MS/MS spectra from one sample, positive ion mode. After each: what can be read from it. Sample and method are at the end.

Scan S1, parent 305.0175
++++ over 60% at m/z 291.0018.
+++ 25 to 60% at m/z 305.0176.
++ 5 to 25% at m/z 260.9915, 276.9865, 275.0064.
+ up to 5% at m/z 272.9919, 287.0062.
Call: Likely metal adduct ion. (p = 0.82) The spectrum may be mixed. Retention 136 s. CE 23.

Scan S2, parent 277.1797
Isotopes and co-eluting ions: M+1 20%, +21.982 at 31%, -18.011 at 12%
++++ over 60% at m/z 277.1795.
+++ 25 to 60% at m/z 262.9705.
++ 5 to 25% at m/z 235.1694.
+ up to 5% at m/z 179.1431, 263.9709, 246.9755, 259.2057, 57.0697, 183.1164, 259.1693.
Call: Tentative composition C17H25O3+. A better scan would help confirm this. Retention 137 s. CE 23.

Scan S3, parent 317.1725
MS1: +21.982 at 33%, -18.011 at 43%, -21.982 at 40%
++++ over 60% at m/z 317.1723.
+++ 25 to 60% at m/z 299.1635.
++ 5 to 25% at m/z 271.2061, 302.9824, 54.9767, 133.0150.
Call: Tentative composition C17H26NaO4+. A better scan would help confirm this. Retention 137 s. CE 23.

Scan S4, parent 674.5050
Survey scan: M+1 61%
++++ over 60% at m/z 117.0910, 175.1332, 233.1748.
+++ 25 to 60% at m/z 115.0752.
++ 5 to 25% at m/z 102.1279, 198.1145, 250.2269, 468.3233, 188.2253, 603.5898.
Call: Composition C33H72NO12+; not identified further. A better scan would help confirm this. (p = 0.96). Retention 137 s. CE 23.
Annotated peaks: 115.0752: C6H11O2+ | 117.0910: C6H13O2+ | 175.1332: C9H19O3+ | 233.1748: C12H25O4+

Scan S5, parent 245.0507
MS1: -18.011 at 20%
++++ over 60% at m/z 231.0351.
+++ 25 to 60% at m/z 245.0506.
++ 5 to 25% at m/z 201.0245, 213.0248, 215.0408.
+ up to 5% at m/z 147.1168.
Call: Precursor loses CH4O to 213.0248. Ranked ion formulas (unconfirmed): C10H14ClN2OS+, score 0.58; C9H14N2O2PS+, score 0.10. The first would be C10H13ClN2OS as [M+H]+. Assuming C10H14ClN2OS+: main product ions: 231.0351 C9H12ClN2OS+, 215.0408 C9H12ClN2S+, 213.0248 C9H10ClN2S+, 201.0245 C8H10ClN2S+. Retention 137 s. CE 23.

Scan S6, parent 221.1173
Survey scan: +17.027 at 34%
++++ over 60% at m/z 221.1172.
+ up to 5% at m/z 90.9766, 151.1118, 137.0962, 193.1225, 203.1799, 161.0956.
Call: Composition C13H17O3+; not identified further. A better scan would help confirm this. (p = 0.91). Retention 137 s. CE 23.
Annotated peaks: 137.0962: C9H13O+ | 151.1118: C10H15O+ | 161.0956: C11H13O+ | 193.1225: C12H17O2+ | 221.1172: precursor
Structure candidates for C13H16O3 [M+H]+, most likely first: 4-(2,4,5-trimethyl-3,6-dioxocyclohexa-1,4-dien-1-yl)butanal, CC1=C(C)C(=O)C(CCCC=O)=C(C)C1=O 0.16 | something else 0.84

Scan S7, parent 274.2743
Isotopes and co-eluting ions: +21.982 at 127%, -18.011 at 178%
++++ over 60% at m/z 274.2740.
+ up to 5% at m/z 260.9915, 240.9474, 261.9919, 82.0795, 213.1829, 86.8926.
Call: Tentative composition C16H36NO2+. This ion alone may not settle the call. Retention 138 s. CE 23.

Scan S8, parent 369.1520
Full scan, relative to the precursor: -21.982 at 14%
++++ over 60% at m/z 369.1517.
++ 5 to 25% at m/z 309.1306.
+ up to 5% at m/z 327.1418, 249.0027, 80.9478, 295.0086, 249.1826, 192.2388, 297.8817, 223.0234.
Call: Tentative composition C16H26NaO8+. Retention 138 s. CE 23.

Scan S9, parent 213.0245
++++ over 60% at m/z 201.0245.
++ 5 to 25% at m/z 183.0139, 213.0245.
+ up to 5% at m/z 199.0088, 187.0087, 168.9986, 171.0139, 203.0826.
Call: Ranked ion formulas (unconfirmed): C9H10ClN2S+, score 0.66; C6H13O4S2+, score 0.25. The first would be C9H9ClN2S as [M+H]+. Retention 139 s. CE 23.

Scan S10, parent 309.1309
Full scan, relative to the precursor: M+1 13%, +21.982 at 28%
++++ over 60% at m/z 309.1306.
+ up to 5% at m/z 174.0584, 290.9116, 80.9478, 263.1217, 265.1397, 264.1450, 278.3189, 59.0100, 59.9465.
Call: Tentative composition C14H22NaO6+. Possibly formed in the source. Retention 139 s. CE 23.

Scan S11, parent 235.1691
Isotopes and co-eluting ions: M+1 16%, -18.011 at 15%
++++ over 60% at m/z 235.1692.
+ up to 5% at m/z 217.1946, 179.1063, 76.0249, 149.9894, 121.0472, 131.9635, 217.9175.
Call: Tentative composition C15H23O2+. Retention 139 s. CE 23.

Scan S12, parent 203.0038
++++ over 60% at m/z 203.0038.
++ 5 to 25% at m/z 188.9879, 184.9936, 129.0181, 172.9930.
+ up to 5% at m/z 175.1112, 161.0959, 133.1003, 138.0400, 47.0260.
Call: Precursor loses H2O to 184.9936, CH2O to 172.9930. Retention 139 s. CE 23.

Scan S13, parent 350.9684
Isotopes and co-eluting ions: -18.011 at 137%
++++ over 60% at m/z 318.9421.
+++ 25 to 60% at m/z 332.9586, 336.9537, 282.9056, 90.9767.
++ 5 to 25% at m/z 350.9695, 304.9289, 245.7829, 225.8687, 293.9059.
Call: Likely inorganic or metal-containing ion. (p = 0.80). Retention 139 s. CE 23.

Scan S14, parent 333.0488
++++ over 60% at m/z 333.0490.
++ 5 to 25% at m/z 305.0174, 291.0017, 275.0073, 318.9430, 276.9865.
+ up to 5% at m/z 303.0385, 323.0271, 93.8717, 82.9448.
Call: Likely metal adduct ion. (p = 0.61) The spectrum may be mixed. Retention 141 s. CE 23.

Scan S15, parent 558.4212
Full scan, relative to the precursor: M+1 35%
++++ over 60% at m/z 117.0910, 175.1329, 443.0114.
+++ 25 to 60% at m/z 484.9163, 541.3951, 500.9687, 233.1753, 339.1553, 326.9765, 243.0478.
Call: Likely PPG (9), CC(O)COC(C)COC(C)COC(C)COC(C)COC(C)COC(C)COC(C)COC(C)CO (C27H56O10, [M+NH4]+). A better scan would help confirm this. (p = 0.81). Retention 141 s. CE 23.
Annotated peaks: 117.0910: C6H13O2+ | 175.1329: C9H19O3+ | 233.1753: C12H25O4+ | 541.3951: C27H57O10+
Structure candidates for C27H56O10 [M+NH4]+, most likely first: PPG (9), CC(O)COC(C)COC(C)COC(C)COC(C)COC(C)COC(C)COC(C)COC(C)CO 0.81 | something else 0.19

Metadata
Organism: Homo sapiens
Mass spectrometer: Thermo Orbitrap Exploris 240
Treatment: HCMV infection (TB40/E-GFP)
Material: cultured fibroblast cells
Strain: HFF-hTERT fibroblasts
Time: 72 hours post infection
This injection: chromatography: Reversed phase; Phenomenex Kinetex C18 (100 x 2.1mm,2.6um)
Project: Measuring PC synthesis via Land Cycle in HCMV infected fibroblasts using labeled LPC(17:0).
